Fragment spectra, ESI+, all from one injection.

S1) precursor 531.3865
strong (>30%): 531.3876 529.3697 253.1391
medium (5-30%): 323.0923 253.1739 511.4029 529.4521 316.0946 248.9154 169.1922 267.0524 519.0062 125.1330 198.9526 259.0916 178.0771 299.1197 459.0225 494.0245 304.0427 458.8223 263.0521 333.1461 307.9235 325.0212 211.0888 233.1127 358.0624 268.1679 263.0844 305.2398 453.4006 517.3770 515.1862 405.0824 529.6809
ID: Ion formula probably C27H56NaO8+. This ion alone may not settle the call. Observed at 7.2 min.

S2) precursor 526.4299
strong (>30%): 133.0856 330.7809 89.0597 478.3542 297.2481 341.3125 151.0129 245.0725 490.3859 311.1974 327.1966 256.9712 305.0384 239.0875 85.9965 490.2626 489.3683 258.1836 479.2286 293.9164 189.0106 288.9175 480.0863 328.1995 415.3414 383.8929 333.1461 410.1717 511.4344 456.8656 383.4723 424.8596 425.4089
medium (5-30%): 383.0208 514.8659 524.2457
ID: Ion formula probably C27H60NO8+. A better scan would help confirm this. Some main peaks are unassigned, so the spectrum may be mixed. Observed at 7.2 min.

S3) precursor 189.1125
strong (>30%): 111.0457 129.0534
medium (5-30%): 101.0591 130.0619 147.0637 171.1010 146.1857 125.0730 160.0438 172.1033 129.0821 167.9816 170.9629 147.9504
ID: Ion formula probably C9H17O4+. A better scan would help confirm this. Some main peaks are unassigned, so the spectrum may be mixed. Observed at 7.2 min.

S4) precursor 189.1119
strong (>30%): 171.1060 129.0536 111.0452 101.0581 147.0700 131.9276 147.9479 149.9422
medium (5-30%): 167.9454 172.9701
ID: Ion formula probably C9H17O4+. A better scan would help confirm this. Some main peaks are unassigned, so the spectrum may be mixed. Observed at 7.2 min.

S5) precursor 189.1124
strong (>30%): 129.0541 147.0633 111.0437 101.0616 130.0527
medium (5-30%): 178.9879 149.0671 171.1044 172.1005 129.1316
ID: Ion formula probably C9H17O4+. A better scan would help confirm this. Some main peaks are unassigned, so the spectrum may be mixed. Observed at 7.3 min.

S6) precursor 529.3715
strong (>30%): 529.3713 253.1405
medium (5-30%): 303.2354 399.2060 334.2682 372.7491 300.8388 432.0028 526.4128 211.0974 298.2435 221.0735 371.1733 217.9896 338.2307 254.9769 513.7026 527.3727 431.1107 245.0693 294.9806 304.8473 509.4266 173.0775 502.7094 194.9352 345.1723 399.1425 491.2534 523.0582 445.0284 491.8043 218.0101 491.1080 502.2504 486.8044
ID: Composition C27H54NaO8+; not identified further. This ion alone may not settle the call. Some main peaks are unassigned, so the spectrum may be mixed. Observed at 7.3 min.

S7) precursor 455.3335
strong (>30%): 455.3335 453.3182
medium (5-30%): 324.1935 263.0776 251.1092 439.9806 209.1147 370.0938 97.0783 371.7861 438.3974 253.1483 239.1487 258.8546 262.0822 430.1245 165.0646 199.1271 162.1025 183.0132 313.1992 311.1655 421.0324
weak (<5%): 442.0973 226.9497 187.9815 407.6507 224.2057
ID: Composition C24H48NaO6+; not identified further. This ion alone may not settle the call. Observed at 7.5 min.

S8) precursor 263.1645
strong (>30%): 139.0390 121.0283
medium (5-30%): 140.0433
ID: Formula candidates: C16H23O3+ (score 0.39, explains 43%). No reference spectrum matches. Observed at 7.5 min.

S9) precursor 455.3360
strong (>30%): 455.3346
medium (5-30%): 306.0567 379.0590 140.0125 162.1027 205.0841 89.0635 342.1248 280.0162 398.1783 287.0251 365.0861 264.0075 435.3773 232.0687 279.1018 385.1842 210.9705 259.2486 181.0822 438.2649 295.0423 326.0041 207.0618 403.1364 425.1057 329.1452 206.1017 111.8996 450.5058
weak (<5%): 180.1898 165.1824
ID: Composition C24H48NaO6+; not identified further. This ion alone may not settle the call. Some main peaks are unassigned, so the spectrum may be mixed. Observed at 7.6 min.

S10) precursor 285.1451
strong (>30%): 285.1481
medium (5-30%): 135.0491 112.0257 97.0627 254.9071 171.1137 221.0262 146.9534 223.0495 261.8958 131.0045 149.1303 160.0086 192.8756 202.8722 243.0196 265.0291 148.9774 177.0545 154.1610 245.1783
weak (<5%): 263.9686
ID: Ion formula probably C16H22NaO3+. A better scan would help confirm this. Some main peaks are unassigned, so the spectrum may be mixed. Observed at 7.7 min.

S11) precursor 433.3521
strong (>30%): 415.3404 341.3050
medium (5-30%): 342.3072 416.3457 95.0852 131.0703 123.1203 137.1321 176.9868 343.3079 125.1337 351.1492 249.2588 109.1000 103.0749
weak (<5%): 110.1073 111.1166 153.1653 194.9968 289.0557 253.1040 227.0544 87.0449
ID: [M+H]+ of C24H48O6; a weak lead is 3-(2,3-Dihydroxypropoxy)-2-hydroxypropyl stearate, CCCCCCCCCCCCCCCCCC(=O)OCC(O)COCC(O)CO or something close to it. Class: Glycerolipids. Observed at 7.7 min.
Peak assignments: m/z 95.0852 C7H11+ | m/z 103.0749 C5H11O2+ | m/z 109.1000 C8H13+ | m/z 125.1337 C9H17+ | m/z 131.0703 C6H11O3+ | m/z 137.1321 C10H17+ | m/z 341.3050 C21H41O3+ (loss of C3H8O3) | m/z 415.3404 C24H47O5+ (loss of H2O)
Structure candidates for C24H48O6 [M+H]+, most likely first: 34% 3-(2,3-Dihydroxypropoxy)-2-hydroxypropyl stearate, CCCCCCCCCCCCCCCCCC(=O)OCC(O)COCC(O)CO | 11% CC(C)CCCCCCCCCCCCCCC(=O)OCC(O)COCC(O)CO | 3% [2-(2,3-dihydroxypropoxy)-3-hydroxypropyl] octadecanoate, CCCCCCCCCCCCCCCCCC(=O)OCC(CO)OCC(O)CO | 52% not listed

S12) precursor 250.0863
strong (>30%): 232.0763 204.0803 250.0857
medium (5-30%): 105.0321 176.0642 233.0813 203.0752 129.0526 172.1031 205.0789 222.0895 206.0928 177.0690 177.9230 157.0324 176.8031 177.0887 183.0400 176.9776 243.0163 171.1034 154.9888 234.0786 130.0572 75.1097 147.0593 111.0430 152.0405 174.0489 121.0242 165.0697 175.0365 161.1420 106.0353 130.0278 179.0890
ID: C16H12NO2+; most likely C16H11NO2 as [M+H]+. No structure assigned. Observed at 7.7 min.
Peak assignments: m/z 105.0321 C7H5O+ (loss of C9H7NO) | m/z 111.0430 C6H7O2+ (loss of C10H5N) | m/z 165.0697 C13H9+ (loss of C3H3NO2) | m/z 177.0690 C14H9+ (loss of C2H3NO2) | m/z 204.0803 C15H10N+ (loss of CH2O2) | m/z 222.0895 C15H12NO+ (loss of CO) | m/z 232.0763 C16H10NO+ (loss of H2O) | m/z 250.0857 precursor
Structure candidates for C16H11NO2 [M+H]+, most likely first: 14% 2-Cyano-3,3-diphenylacrylic acid, N#CC(C(=O)O)=C(c1ccccc1)c1ccccc1 | 86% not listed

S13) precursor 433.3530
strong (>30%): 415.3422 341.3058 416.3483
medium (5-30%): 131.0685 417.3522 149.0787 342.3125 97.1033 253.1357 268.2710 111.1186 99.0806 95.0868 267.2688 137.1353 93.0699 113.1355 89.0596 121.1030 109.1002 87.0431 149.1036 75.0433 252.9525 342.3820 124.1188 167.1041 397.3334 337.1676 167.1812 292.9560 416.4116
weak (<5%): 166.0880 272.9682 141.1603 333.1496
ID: [M+H]+ of C24H48O6; a weak lead is 3-(2,3-Dihydroxypropoxy)-2-hydroxypropyl stearate, CCCCCCCCCCCCCCCCCC(=O)OCC(O)COCC(O)CO or something close to it. Class: Glycerolipids. Observed at 7.8 min.
Peak assignments: m/z 75.0433 C3H7O2+ | m/z 87.0431 C4H7O2+ | m/z 93.0699 C7H9+ | m/z 95.0868 C7H11+ | m/z 99.0806 C6H11O+ | m/z 109.1002 C8H13+ | m/z 267.2688 C18H35O+ (loss of C6H14O5) | m/z 341.3058 C21H41O3+ (loss of C3H8O3) | m/z 397.3334 C24H45O4+ (loss of 2 H2O) | m/z 415.3422 C24H47O5+ (loss of H2O)
Structure candidates for C24H48O6 [M+H]+, most likely first: 34% 3-(2,3-Dihydroxypropoxy)-2-hydroxypropyl stearate, CCCCCCCCCCCCCCCCCC(=O)OCC(O)COCC(O)CO | 11% CC(C)CCCCCCCCCCCCCCC(=O)OCC(O)COCC(O)CO | 3% [2-(2,3-dihydroxypropoxy)-3-hydroxypropyl] octadecanoate, CCCCCCCCCCCCCCCCCC(=O)OCC(CO)OCC(O)CO | 52% not listed

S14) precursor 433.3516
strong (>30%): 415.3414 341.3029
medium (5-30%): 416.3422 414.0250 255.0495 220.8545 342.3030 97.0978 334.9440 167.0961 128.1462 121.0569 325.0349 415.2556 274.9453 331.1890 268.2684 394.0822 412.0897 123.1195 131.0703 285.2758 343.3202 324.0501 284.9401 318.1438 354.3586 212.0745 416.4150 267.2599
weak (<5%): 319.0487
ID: C24H49O6+; most likely C24H48O6 as [M+H]+. No structure assigned. Some main peaks are unassigned, so the spectrum may be mixed. Observed at 7.8 min.

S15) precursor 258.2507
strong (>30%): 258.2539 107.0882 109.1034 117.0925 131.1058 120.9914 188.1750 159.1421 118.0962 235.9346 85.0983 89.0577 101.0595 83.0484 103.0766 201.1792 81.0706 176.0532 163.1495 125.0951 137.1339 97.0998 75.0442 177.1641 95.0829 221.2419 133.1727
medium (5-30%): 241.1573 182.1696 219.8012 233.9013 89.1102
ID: Ion formula probably C16H33O2+. The selected precursor is its M+1 isotope peak. Observed at 7.9 min.

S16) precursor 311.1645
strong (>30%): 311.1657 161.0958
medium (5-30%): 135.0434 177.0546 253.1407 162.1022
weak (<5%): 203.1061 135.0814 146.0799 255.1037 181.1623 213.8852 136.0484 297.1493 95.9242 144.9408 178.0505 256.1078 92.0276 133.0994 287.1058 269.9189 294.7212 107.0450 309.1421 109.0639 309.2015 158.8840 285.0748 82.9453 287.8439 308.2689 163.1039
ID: [M+H]+ of C20H22O3, probably Avobenzone, COc1ccc(C(=O)CC(=O)c2ccc(C(C)(C)C)cc2)cc1. Class: Linear 1,3-diarylpropanoids. Observed at 8.0 min.
Peak assignments: m/z 109.0639 C7H9O+ (piece *c1ccc(OC)cc1) | m/z 135.0434 C8H7O2+ methylenedioxybenzyl or methoxybenzoyl | m/z 135.0814 C9H11O+ (loss of C11H12O2) | m/z 161.0958 C11H13O+ (piece *C(=O)c1ccc(C(C)(C)C)cc1) | m/z 177.0546 C10H9O3+ (piece *C(=O)CC(=O)c1ccc(OC)cc1) | m/z 203.1061 C13H15O2+ (piece *C(=O)CC(=O)c1ccc(C(C)(C)C)cc1) | m/z 255.1037 C16H15O3+ (piece *c1ccc(C(=O)CC(=O)c2ccc(OC)cc2)cc1) | m/z 297.1493 C19H21O3+ (loss of CH2) | m/z 311.1657 precursor
Structure candidates for C20H22O3 [M+H]+, most likely first: 75% Avobenzone, COc1ccc(C(=O)CC(=O)c2ccc(C(C)(C)C)cc2)cc1 | 25% not listed

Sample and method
Organism listed for the study: Homo sapiens
Acquired on: maXis
Study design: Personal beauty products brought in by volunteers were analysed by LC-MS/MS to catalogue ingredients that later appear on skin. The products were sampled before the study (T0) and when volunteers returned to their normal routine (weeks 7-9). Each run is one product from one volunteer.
Method: UPLC-Q-TOF maXis positive mode
Material: personal beauty product
Study: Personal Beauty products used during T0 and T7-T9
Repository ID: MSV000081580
